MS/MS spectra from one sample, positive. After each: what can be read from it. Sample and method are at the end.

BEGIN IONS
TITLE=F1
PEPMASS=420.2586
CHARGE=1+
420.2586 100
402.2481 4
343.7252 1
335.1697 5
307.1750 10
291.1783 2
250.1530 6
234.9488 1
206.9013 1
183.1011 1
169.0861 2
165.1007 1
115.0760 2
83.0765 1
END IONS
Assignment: Ion formula probably C19H35N5NaO4+. tR 177 s.
Annotated peaks: m/z 115.0760 C6H11O2+; m/z 165.1007 C7H14N2NaO+; m/z 169.0861 C9H13O3+; m/z 183.1011 C10H15O3+; m/z 250.1530 C11H21N3NaO2+; m/z 307.1750 C13H24N4NaO3+; m/z 335.1697 C14H24N4NaO4+ (C5H11N lost); m/z 402.2481 C19H33N5NaO3+ (H2O lost); m/z 420.2586 C19H35N5NaO4+ precursor

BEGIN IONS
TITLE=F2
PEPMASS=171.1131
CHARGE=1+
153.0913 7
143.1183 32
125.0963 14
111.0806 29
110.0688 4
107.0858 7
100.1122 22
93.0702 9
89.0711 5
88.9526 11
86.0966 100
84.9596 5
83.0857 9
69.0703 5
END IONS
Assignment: Ion formula probably C8H15N2O2+. The call may need more than this one scan. tR 176 s.
Candidates, with the chance of each: Gly-Ile, CCC(C)C(NC(=O)CN)C(=O)O as [M+H-H2O]+ (30%); CCC(C)C1NC(=O)CNC1=O as [M+H]+ (5%); other (65%)
Annotated peaks: m/z 69.0703 C5H9+; m/z 83.0857 C6H11+ (C2H4N2O2 lost); m/z 86.0966 C5H12N+ (C3H3NO2 lost); m/z 89.0711 C3H9N2O+ (C5H6O lost); m/z 93.0702 C7H9+ (CH6N2O2 lost); m/z 100.1122 C6H14N+ (C2HNO2 lost); m/z 111.0806 C7H11O+ (CH4N2O lost); m/z 143.1183 C7H15N2O+ (CO lost)

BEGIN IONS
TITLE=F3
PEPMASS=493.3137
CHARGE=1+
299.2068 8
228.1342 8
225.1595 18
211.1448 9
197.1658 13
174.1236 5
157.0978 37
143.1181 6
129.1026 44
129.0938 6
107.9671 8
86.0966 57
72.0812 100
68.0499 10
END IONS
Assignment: Ion formula probably C24H41N6O5+. Likely class: Carboxylic acids and derivatives. tR 211 s.
Annotated peaks: m/z 68.0499 C4H6N+; m/z 72.0812 C4H10N+; m/z 86.0966 C5H12N+; m/z 129.1026 C6H13N2O+; m/z 143.1181 C7H15N2O+; m/z 157.0978 C7H13N2O2+; m/z 174.1236 C7H16N3O2+; m/z 197.1658 C11H21N2O+; m/z 211.1448 C11H19N2O2+; m/z 225.1595 C12H21N2O2+; m/z 228.1342 C10H18N3O3+

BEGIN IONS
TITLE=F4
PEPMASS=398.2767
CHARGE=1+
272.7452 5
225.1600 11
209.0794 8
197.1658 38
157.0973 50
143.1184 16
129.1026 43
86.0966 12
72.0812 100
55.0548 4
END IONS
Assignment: Ion formula probably C19H36N5O4+. tR 178 s.
Annotated peaks: m/z 72.0812 C4H10N+; m/z 86.0966 C5H12N+; m/z 129.1026 C6H13N2O+; m/z 143.1184 C7H15N2O+; m/z 157.0973 C7H13N2O2+; m/z 197.1658 C11H21N2O+; m/z 225.1600 C12H21N2O2+

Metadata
Source: Homo sapiens
Acquired on: Q Exactive
Material: tooth crown (enamel and dentin)
Method: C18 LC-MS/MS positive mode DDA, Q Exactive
Treatment: no bleaching (control)
Data set: phase 3 300 human teeth samples
Keywords: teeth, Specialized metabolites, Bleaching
